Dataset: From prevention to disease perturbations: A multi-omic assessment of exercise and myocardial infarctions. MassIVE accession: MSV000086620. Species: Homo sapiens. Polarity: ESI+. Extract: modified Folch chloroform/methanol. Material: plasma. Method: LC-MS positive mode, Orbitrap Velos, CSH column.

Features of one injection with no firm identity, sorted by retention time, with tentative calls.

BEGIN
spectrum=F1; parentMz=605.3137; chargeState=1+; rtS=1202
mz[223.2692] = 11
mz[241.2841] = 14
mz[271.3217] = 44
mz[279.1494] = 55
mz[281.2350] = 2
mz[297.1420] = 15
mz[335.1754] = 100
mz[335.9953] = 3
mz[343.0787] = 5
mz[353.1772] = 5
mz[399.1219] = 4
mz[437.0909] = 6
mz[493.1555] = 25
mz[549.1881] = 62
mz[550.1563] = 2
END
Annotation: Ion formula C33H51O6P2+; adduct and structure open. This scan alone may not settle the call.

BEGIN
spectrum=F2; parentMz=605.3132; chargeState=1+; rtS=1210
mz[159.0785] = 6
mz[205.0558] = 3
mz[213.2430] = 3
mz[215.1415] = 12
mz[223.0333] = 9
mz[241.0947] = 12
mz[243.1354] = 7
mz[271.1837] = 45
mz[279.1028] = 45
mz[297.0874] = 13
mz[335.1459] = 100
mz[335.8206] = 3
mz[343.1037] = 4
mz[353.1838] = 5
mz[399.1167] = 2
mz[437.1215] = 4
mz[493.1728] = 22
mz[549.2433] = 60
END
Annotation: Ion formula C33H51O6P2+; adduct and structure open. This scan alone may not settle the call.

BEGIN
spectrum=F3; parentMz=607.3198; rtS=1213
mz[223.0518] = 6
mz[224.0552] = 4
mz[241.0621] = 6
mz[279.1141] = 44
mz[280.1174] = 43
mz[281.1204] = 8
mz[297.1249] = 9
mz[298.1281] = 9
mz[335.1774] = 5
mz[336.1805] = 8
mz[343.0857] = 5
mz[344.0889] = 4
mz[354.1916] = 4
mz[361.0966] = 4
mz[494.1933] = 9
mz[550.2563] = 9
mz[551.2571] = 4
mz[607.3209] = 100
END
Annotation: Ion formula probably C33H51O6P2+. What was isolated is the M+2 isotope of that ion.

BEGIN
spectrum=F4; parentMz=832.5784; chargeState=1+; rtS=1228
mz[146.9816] = 47 C2H5NaO4P+
mz[210.0190] = 4
mz[246.7916] = 4
mz[341.3041] = 8 C21H41O3+
mz[414.4536] = 3
mz[417.9917] = 4
mz[464.6694] = 3
mz[592.0644] = 4
mz[627.5353] = 16 C41H71O4+
mz[649.5161] = 100
mz[656.8212] = 4
mz[735.4987] = 4 C42H72O8P+ (loss of C4H12NNa)
mz[738.4681] = 4
mz[773.5073] = 13 C43H75NaO8P+ (loss of C3H9N)
END
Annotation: Ion formula C46H84NNaO8P+; adduct and structure open. Class: Glycerophospholipids.

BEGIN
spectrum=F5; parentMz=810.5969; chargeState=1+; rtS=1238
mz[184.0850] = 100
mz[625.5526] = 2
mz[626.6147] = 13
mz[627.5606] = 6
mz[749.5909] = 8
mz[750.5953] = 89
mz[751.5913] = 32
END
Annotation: Ion formula probably C46H85NO8P+.

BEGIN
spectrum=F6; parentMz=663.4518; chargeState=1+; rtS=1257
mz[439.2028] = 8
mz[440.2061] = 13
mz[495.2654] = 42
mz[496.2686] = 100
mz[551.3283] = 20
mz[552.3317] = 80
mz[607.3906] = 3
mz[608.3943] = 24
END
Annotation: [M+H]+ of C42H63O4P, probably Tris(2,4-di-tert-butylphenyl)phosphate, CC(C)(C)c1ccc(OP(=O)(Oc2ccc(C(C)(C)C)cc2C(C)(C)C)Oc2ccc(C(C)(C)C)cc2C(C)(C)C)c(C(C)(C)C)c1.

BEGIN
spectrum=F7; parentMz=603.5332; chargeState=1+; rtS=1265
mz[133.0327] = 8
mz[137.1789] = 9
mz[147.1375] = 8 C8H19O2+
mz[149.0903] = 12
mz[161.1399] = 12
mz[163.1252] = 16
mz[175.2211] = 15
mz[177.1405] = 10
mz[189.1564] = 9
mz[245.2100] = 20 C14H29O3+
mz[249.1833] = 16
mz[263.1995] = 89 C17H27O2+
mz[267.2355] = 44
mz[301.2861] = 10
mz[319.2618] = 100 C21H35O2+
mz[529.5363] = 33 C37H69O+ (loss of C2H2O3)
mz[547.5328] = 15
mz[585.5533] = 8
END
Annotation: Ion formula probably C39H71O4+.

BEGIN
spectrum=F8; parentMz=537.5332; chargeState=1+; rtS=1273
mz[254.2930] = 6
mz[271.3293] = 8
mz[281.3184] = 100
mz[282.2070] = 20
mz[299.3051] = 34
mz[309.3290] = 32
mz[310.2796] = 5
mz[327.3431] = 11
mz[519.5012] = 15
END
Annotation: Ion formula probably C34H69N2O2+. This scan alone may not settle the call.

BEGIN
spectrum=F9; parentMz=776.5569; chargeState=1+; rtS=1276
mz[184.0968] = 3
mz[294.3157] = 3
mz[385.2793] = 34
mz[392.2577] = 100 C26H34NO2+
mz[392.9218] = 2
mz[651.5334] = 3
mz[652.5576] = 3
mz[758.5626] = 18
END
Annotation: Tentatively the lipid PE 40:5 (C45H80NO8P, [M+H-H2O]+).

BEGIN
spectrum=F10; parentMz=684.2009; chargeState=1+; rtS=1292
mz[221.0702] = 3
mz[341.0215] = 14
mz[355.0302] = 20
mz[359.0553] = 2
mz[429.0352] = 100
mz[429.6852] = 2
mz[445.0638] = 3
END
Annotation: Reads as siloxane background ion. This scan alone may not settle the call.

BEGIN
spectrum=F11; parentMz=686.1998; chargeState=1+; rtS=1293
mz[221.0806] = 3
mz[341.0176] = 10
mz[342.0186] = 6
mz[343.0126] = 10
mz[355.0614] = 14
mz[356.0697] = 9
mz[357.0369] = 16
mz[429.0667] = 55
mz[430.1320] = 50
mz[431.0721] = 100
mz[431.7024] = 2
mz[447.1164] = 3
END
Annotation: Reads as siloxane background ion. This scan alone may not settle the call.

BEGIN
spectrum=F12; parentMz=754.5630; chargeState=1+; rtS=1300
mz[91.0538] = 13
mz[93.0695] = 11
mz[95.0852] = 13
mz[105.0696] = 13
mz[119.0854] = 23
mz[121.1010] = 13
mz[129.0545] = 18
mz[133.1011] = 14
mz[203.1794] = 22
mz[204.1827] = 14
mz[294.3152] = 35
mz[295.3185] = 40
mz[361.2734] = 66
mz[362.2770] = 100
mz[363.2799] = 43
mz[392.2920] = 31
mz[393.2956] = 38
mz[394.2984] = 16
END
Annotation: Low-mass fragments fit 133.1011 C10H13+, 129.0545 C6H9O3+, 121.1010 C9H13+, 119.0854 C9H11+, 105.0696 C8H9+, 95.0852 C7H11+, 93.0695 C7H9+, 91.0538 C7H7+.

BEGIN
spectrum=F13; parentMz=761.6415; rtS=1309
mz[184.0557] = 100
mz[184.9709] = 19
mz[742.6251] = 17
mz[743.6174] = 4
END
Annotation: Ion formula probably C43H88N2O6P+. What was isolated is the M+2 isotope of that ion.

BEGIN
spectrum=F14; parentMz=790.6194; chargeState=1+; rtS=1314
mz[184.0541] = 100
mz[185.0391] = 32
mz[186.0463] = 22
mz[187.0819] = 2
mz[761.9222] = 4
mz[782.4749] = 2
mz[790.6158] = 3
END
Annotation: Ion formula probably C44H87NO8P+. What was isolated is the M+2 isotope of that ion.

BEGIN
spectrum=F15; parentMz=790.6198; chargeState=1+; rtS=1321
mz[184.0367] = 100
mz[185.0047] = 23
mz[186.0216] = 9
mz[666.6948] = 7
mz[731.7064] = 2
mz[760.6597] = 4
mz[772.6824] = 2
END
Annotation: Ion formula probably C44H87NO8P+. What was isolated is the M+2 isotope of that ion.

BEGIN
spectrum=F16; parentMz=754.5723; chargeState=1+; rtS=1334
mz[294.3359] = 2
mz[363.3024] = 34 C20H44O3P+
mz[392.2929] = 100
mz[392.9406] = 3
mz[613.5792] = 4
mz[736.5790] = 14
END
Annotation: Ion formula probably C43H81NO7P+.

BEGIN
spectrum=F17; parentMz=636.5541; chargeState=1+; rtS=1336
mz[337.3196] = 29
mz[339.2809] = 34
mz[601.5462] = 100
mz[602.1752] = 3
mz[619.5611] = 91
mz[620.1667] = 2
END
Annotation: Ion formula probably C39H74NO5+. This scan alone may not settle the call. Much of the strong signal is not assigned to this ion.

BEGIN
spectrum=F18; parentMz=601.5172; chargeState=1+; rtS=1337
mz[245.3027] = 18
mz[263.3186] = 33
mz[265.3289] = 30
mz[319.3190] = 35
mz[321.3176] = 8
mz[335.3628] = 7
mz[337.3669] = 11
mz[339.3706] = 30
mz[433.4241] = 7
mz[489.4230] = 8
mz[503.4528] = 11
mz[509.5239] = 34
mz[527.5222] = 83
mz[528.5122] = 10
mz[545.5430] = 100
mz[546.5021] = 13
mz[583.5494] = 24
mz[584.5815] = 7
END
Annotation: Ion formula probably C39H69O4+. This scan alone may not settle the call. Much of the strong signal is not assigned to this ion.

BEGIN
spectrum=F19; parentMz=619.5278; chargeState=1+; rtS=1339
mz[95.0853] = 23 C7H11+
mz[97.1010] = 14 C7H13+
mz[109.1011] = 19 C8H13+
mz[111.1167] = 9 C8H15+
mz[121.1012] = 13 C9H13+
mz[123.1169] = 12 C9H15+
mz[135.1170] = 14 C10H15+
mz[137.1326] = 8 C10H17+
mz[149.1325] = 9 C11H17+
mz[263.2371] = 9 C18H31O+
mz[509.4718] = 9 C36H61O+
mz[527.4828] = 58 C36H63O2+ (loss of C3H8O3)
mz[528.4858] = 11
mz[545.4933] = 61 C36H65O3+ (loss of C3H6O2)
mz[546.4964] = 11
mz[601.5193] = 45 C39H69O4+ (loss of H2O)
mz[602.5230] = 9
mz[619.5295] = 100 C39H71O5+ (precursor)
END
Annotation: Ion C39H71O5+, likely [M+H]+ of C39H70O5; structure open.

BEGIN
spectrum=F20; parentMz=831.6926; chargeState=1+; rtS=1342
mz[184.0732] = 100 C5H15NO4P+
mz[651.5822] = 7
END
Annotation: Ion C47H96N2O7P+, likely [M+H]+ of C47H95N2O7P; structure open. This scan alone may not settle the call.

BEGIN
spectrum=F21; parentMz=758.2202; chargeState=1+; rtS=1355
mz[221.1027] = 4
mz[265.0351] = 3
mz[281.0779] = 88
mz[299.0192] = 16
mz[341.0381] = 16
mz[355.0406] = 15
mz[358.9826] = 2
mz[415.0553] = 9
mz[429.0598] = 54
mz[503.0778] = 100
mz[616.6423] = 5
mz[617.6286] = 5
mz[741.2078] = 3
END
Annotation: Reads as siloxane background ion. This scan alone may not settle the call.

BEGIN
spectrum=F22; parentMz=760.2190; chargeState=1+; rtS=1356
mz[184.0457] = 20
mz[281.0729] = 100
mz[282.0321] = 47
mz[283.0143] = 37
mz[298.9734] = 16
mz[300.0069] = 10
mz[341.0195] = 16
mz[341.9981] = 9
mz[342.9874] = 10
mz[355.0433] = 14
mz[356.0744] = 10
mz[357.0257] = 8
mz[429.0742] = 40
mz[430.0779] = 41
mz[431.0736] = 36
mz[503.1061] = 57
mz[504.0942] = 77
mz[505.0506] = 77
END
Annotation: Reads as siloxane background ion. This scan alone may not settle the call.

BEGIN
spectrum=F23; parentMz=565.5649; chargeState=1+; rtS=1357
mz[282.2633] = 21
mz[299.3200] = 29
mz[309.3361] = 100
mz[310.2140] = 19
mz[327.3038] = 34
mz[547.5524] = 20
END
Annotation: Ion formula C36H73N2O2+; adduct and structure open. This scan alone may not settle the call.

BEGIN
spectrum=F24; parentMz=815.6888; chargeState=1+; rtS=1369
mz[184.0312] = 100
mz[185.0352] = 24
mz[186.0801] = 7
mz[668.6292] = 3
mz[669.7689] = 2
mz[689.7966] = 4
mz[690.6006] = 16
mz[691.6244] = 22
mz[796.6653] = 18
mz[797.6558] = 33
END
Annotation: Tentatively the lipid SM 42:2;O2 (C47H93N2O6P, [M+H]+). What was isolated is the M+2 isotope of that ion.

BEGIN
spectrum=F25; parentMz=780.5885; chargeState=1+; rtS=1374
mz[361.2566] = 22
mz[420.2856] = 100 C21H43NO5P+
mz[420.9265] = 3
mz[762.5742] = 15
END
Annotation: Tentatively the lipid PE 40:3 (C45H84NO8P, [M+H-H2O]+). This scan alone may not settle the call.
